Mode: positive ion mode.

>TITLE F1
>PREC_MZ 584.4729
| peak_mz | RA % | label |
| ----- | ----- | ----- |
| 89.0601 | 2.3 | C4H9O2+ |
| 133.0846 | 5.4 | C6H13O3+ |
| 177.1100 | 2.9 |  |
| 242.2809 | 2.7 |  |
| 371.2266 | 16.4 | C16H35O9+ |
| 525.3771 | 2.0 |  |
| 526.2966 | 1.8 |  |
| 526.3765 | 11.4 |  |
| 567.4464 | 10.3 | C30H63O9+ loss of NH3 |
| 584.4717 | 100.0 | C30H66NO9+ precursor |
-> Tentatively CCCCCCCCCCCCCCOCCOCCOCCOCCOCCOCCOCCOCCO or a related isomer (C30H62O9, [M+NH4]+). This scan alone may not settle the call. RT = 2.4 min.
Ranked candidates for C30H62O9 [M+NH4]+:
- 0.62 CCCCCCCCCCCCCCOCCOCCOCCOCCOCCOCCOCCOCCO
- 0.38 other

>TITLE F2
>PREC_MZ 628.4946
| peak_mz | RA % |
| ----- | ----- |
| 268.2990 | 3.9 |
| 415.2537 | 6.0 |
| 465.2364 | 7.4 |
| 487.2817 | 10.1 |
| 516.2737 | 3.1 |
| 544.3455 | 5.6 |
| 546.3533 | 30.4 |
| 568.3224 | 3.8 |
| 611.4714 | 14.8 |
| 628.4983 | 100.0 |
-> Composition C32H70NO10+; not identified further. RT = 2.4 min

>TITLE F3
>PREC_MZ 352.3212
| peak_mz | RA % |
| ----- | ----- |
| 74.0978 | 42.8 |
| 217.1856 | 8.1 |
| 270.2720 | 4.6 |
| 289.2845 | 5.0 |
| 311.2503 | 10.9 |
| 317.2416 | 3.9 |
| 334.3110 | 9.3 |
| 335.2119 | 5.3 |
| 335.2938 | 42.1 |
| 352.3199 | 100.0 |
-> Ion formula probably C22H42NO2+. RT = 2.4 min

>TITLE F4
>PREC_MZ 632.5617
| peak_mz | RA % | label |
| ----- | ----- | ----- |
| 149.0223 | 1.2 |  |
| 242.2836 | 100.0 | C16H36N+ |
| 327.2258 | 3.3 |  |
| 328.2337 | 2.7 |  |
| 391.2895 | 3.2 |  |
| 547.3634 | 1.8 |  |
| 572.3448 | 1.1 |  |
| 632.5607 | 55.5 | C40H74NO4+ precursor |
-> Ion formula probably C40H74NO4+. RT = 2.4 min

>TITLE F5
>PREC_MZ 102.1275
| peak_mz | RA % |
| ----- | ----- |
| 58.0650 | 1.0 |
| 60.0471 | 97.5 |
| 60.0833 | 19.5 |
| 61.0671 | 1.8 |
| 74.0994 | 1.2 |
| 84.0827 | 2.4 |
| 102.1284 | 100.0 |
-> Ion formula probably C6H16N+. RT = 2.4 min

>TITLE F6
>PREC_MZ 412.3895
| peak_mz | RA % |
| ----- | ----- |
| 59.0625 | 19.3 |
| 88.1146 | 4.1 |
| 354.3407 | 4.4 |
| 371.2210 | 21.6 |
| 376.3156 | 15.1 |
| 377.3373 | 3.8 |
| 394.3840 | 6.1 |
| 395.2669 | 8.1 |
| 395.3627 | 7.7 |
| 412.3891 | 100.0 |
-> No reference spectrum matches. No formula scored well. Mass differences fit NH3 to 395.3627. RT = 2.5 min

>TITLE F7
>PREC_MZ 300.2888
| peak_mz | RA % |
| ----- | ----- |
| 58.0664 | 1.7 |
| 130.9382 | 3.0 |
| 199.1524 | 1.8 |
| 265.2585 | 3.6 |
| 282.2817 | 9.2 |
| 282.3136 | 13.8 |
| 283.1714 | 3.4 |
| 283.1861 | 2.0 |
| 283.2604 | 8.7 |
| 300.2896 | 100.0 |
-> Composition C18H38NO2+; not identified further. RT = 2.5 min

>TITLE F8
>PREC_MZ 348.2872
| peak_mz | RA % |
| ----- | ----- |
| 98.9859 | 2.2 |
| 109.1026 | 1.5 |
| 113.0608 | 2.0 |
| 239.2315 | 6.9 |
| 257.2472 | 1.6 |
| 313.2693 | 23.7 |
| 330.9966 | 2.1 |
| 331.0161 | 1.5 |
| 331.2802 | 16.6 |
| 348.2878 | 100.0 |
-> Ion formula probably C20H39NNaO2+. Another ion of the same compound would help confirm this. RT = 2.5 min

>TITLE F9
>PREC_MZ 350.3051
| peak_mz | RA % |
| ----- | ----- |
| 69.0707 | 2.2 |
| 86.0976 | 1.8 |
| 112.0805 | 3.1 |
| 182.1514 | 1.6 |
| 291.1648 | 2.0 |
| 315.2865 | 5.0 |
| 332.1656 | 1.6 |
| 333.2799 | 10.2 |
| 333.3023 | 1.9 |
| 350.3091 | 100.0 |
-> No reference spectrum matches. No formula scored well. By mass alone: 69.0707 C5H9+. RT = 2.5 min

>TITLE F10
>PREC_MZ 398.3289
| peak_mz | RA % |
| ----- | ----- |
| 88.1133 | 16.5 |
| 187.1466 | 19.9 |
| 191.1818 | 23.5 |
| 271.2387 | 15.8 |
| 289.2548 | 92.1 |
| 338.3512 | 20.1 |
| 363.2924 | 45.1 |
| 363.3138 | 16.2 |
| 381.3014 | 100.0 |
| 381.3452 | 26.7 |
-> Ion formula probably C23H44NO4+. This scan alone may not settle the call. RT = 2.5 min

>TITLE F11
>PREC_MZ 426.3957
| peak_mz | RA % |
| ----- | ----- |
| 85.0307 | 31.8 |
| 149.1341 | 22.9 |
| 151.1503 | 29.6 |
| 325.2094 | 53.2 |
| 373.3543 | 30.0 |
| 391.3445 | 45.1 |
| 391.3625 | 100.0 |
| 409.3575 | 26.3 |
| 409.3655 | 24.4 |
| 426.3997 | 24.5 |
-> Ion formula probably C26H52NO3+. This scan alone may not settle the call. RT = 2.5 min

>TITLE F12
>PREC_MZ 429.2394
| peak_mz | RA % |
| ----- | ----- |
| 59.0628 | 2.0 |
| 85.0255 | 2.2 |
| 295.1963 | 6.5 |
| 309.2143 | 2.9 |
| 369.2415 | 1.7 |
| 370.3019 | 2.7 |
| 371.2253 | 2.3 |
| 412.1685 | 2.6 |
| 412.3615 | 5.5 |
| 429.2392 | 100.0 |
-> Ion formula probably C24H38KO4+. Another ion of the same compound would help confirm this. RT = 2.5 min

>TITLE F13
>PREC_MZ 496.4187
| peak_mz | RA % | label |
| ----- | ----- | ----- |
| 133.0847 | 5.1 |  |
| 177.1121 | 4.6 |  |
| 184.0726 | 8.2 |  |
| 283.1745 | 16.1 | C12H27O7+ |
| 414.2720 | 7.9 |  |
| 461.3886 | 5.0 |  |
| 478.3399 | 7.4 |  |
| 479.3945 | 27.5 | C26H55O7+ loss of NH3 |
| 479.4105 | 7.8 |  |
| 496.4228 | 100.0 | C26H58NO7+ precursor |
-> C26H58NO7+; most likely C26H54O7 as [M+NH4]+. No structure assigned. This scan alone may not settle the call. RT = 2.5 min.
Ranked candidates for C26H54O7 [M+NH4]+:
- 0.30 3,6,9,12,15,18-Hexaoxadotriacontan-1-ol, CCCCCCCCCCCCCCOCCOCCOCCOCCOCCOCCO
- 0.05 CCCCCCCCCCCCC(C)OCCOCCOCCOCCOCCOCCO (in silico)
- 0.65 other

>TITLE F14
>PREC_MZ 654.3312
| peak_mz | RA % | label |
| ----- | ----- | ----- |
| 337.0230 | 1.8 |  |
| 393.0858 | 2.2 |  |
| 469.1169 | 1.4 |  |
| 525.1794 | 8.8 | C25H35O8P2+ loss of C8H19N |
| 581.2438 | 36.5 | C29H43O8P2+ loss of C4H11N |
| 637.3062 | 100.0 | C33H51O8P2+ loss of NH3 |
| 654.3308 | 23.1 | C33H54NO8P2+ precursor |
-> Tentatively CC(C)(C)c1ccc(OP2(=O)OCC3(CO2)COP(=O)(Oc2ccc(C(C)(C)C)cc2C(C)(C)C)OC3)c(C(C)(C)C)c1 (C33H50O8P2, [M+NH4]+). RT = 2.6 min.
Ranked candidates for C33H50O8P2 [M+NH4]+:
- 0.63 CC(C)(C)c1ccc(OP2(=O)OCC3(CO2)COP(=O)(Oc2ccc(C(C)(C)C)cc2C(C)(C)C)OC3)c(C(C)(C)C)c1
- 0.37 other

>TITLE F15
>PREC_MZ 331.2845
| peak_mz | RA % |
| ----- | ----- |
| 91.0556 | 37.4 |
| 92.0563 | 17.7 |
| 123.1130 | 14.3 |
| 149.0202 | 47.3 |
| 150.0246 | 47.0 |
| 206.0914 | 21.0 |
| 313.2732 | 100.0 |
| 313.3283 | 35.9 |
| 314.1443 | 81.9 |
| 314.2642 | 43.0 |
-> Tentatively the lipid MG 16:0 (C19H38O4, [M+H]+). RT = 2.6 min

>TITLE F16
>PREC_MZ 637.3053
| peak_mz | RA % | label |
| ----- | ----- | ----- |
| 337.0237 | 3.1 |  |
| 393.0858 | 3.4 | C15H23O8P2+ |
| 469.0981 | 0.6 |  |
| 469.1195 | 1.5 |  |
| 525.1797 | 13.2 | C25H35O8P2+ loss of C8H16 |
| 552.3030 | 0.6 |  |
| 581.2423 | 43.0 | C29H43O8P2+ loss of C4H8 |
| 637.3032 | 100.0 | C33H51O8P2+ precursor |
-> Ion formula probably C33H51O8P2+. Another ion of the same compound would help confirm this. RT = 2.6 min

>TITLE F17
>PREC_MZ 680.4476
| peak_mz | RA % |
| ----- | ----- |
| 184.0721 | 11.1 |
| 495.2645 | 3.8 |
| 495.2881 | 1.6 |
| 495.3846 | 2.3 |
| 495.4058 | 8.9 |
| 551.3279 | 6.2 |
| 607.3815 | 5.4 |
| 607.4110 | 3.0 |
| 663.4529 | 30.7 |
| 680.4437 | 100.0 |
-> Ion formula probably C34H67NO10P+. This scan alone may not settle the call. RT = 2.6 min

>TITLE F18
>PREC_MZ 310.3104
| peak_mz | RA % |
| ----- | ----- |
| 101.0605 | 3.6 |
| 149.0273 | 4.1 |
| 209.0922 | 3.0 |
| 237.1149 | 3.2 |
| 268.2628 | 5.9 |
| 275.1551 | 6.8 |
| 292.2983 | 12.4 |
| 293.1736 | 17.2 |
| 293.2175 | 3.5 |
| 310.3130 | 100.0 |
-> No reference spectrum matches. No formula scored well. Mass differences fit H2O to 292.2983, C3H6 to 268.2628. RT = 2.6 min

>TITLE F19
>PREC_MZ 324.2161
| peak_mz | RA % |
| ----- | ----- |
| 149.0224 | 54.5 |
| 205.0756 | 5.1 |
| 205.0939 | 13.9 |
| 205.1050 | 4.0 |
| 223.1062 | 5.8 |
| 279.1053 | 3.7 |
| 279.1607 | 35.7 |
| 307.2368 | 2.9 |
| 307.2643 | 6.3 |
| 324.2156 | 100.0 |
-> Ion formula probably C18H30NO4+. This scan alone may not settle the call. RT = 2.6 min

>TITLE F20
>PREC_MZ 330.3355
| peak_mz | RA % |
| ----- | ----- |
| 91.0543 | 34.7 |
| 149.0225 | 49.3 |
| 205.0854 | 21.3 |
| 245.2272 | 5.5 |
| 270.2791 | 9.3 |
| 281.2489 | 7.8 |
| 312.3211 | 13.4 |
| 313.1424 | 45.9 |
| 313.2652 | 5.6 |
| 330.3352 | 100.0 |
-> Ion formula probably C20H44NO2+. RT = 2.6 min

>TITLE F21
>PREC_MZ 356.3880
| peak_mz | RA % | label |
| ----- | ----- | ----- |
| 297.2802 | 12.3 |  |
| 321.2809 | 3.5 |  |
| 321.3144 | 3.3 |  |
| 338.3410 | 8.8 |  |
| 338.3775 | 44.1 | C23H48N+ loss of H2O |
| 339.2255 | 4.7 |  |
| 339.3127 | 3.6 |  |
| 339.3276 | 3.3 |  |
| 339.3463 | 14.7 |  |
| 356.3893 | 100.0 | C23H50NO+ precursor |
-> Ion formula probably C23H50NO+. RT = 2.6 min.
Ranked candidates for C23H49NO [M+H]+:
- 0.40 18-(pentylamino)octadecan-7-ol, CCCCCCC(O)CCCCCCCCCCCNCCCCC
- 0.60 other

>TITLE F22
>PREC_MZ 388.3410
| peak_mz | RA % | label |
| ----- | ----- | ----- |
| 101.0634 | 6.1 |  |
| 111.0445 | 13.6 | C6H7O2+ |
| 129.0547 | 44.6 | C6H9O3+ |
| 133.0847 | 5.7 |  |
| 147.0651 | 13.7 | C6H11O4+ |
| 241.1821 | 13.2 |  |
| 259.1888 | 20.4 | C14H27O4+ from *OC(=O)CCCCC(=O)OCC(CC)CCCC |
| 371.2372 | 10.9 |  |
| 371.3161 | 100.0 | C22H43O4+ loss of NH3 |
| 388.3462 | 18.8 |  |
-> Likely Di(2-ethylhexyl) adipate, CCCCC(CC)COC(=O)CCCCC(=O)OCC(CC)CCCC (C22H42O4, [M+NH4]+). RT = 2.6 min.
Ranked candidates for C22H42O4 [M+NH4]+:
- 0.83 Di(2-ethylhexyl) adipate, CCCCC(CC)COC(=O)CCCCC(=O)OCC(CC)CCCC
- 0.07 Dioctyl adipate, CCCCCCCCOC(=O)CCCCC(=O)OCCCCCCCC
- 0.10 other

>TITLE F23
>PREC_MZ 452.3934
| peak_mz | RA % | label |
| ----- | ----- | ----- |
| 89.0584 | 6.5 |  |
| 133.0860 | 9.1 |  |
| 149.0189 | 4.3 |  |
| 177.1133 | 4.6 |  |
| 239.1495 | 15.8 | C10H23O6+ |
| 392.2660 | 5.6 |  |
| 417.3205 | 9.5 |  |
| 417.3479 | 6.8 |  |
| 435.3650 | 100.0 | C24H51O6+ loss of NH3 |
| 452.3945 | 92.6 | C24H54NO6+ precursor |
-> Tentatively CCCCCCCCCCCCCCOCCOCCOCCOCCOCCO or a related isomer (C24H50O6, [M+NH4]+). This scan alone may not settle the call. RT = 2.6 min.
Ranked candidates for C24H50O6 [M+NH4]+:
- 0.54 CCCCCCCCCCCCCCOCCOCCOCCOCCOCCO
- 0.46 other

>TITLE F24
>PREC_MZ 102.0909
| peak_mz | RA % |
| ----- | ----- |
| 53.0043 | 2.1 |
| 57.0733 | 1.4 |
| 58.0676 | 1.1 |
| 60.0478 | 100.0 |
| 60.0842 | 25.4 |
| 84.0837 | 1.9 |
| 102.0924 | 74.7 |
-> Ion formula probably C5H12NO+. RT = 2.7 min

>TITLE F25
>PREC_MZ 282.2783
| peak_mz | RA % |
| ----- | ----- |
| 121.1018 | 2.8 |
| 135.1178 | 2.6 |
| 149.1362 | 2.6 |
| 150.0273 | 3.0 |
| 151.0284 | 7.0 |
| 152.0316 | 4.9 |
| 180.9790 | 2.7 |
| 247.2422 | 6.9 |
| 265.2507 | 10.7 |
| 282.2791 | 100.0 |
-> Ion formula probably C18H36NO+. RT = 2.7 min

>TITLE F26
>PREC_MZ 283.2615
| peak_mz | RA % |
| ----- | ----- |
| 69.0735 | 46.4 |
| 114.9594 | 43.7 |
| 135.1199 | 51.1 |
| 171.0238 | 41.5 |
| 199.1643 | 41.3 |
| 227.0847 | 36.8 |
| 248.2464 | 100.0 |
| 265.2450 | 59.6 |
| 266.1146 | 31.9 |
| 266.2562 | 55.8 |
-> Ion formula probably C18H35O2+. This scan alone may not settle the call. RT = 2.7 min

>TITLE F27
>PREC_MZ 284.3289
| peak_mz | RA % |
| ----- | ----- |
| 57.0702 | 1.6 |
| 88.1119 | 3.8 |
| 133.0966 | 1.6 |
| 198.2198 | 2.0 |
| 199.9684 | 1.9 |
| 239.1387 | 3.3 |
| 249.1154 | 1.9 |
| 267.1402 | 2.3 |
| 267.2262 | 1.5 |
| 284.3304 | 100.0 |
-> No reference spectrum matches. No formula scored well. By mass alone: 57.0702 C4H9+. RT = 2.7 min

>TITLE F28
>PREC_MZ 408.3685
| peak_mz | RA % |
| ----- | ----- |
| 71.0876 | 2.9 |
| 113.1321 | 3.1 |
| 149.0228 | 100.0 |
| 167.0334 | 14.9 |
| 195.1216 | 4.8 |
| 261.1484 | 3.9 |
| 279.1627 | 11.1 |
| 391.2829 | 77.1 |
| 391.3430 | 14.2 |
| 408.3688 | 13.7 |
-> Composition C22H50NO5+; not identified further. This scan alone may not settle the call. RT = 2.7 min

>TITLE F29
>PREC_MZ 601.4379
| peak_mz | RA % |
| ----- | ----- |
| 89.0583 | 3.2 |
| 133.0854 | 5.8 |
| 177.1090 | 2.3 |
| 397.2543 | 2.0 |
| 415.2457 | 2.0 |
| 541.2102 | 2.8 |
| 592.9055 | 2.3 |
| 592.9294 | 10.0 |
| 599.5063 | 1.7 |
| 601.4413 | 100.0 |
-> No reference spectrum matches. No formula scored well. RT = 2.7 min

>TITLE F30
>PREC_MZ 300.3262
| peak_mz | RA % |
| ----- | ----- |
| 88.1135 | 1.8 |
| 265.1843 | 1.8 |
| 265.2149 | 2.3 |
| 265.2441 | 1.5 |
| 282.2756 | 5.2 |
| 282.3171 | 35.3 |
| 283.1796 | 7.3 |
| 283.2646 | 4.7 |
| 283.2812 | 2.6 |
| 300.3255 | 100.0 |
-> Ion formula probably C19H42NO+. This scan alone may not settle the call. RT = 2.7 min

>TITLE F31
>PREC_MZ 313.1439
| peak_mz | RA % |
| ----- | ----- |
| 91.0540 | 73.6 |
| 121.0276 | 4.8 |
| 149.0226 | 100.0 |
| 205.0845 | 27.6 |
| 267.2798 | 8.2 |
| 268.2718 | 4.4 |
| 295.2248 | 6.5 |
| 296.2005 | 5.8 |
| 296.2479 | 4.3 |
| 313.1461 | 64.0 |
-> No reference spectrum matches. Candidate ion formulas, none certain: C19H21O4+ 0.68. The first would be C19H20O4 as [M+H]+. Under C19H21O4+: assigned ions: 205.0845 C12H13O3+, 149.0226 C8H5O3+, 121.0276 C7H5O2+, 91.0540 C7H7+. RT = 2.8 min

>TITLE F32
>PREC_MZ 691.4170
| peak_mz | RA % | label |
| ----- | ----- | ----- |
| 300.3217 | 2.0 |  |
| 301.1401 | 30.3 | C16H22NaO4+ |
| 413.2644 | 100.0 | C24H38NaO4+ |
| 691.4241 | 39.4 | C40H60NaO8+ precursor |
-> Ion formula probably C40H60NaO8+. RT = 2.8 min

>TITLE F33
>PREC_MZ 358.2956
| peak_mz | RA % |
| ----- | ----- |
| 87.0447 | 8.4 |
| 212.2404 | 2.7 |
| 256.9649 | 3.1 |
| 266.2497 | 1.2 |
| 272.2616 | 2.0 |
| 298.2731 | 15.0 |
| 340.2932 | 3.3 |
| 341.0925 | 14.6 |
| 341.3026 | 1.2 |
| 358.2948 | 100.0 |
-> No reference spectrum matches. No formula scored well. Mass differences fit C2H4O2 to 298.2731. By mass alone: 87.0447 C4H7O2+. RT = 2.8 min

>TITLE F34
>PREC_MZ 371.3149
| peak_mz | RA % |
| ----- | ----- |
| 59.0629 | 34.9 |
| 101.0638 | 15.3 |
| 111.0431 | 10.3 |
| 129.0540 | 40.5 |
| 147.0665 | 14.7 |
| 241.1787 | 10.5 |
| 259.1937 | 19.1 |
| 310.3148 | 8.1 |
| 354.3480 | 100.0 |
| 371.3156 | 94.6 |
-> Ion formula probably C22H43O4+. This scan alone may not settle the call. RT = 2.8 min

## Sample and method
Species: Mus musculus
Strain: C57BL/6
Treatment: high-fat diet, diet reversed to control
Material: sciatic nerve
Time: 24 weeks of age
Data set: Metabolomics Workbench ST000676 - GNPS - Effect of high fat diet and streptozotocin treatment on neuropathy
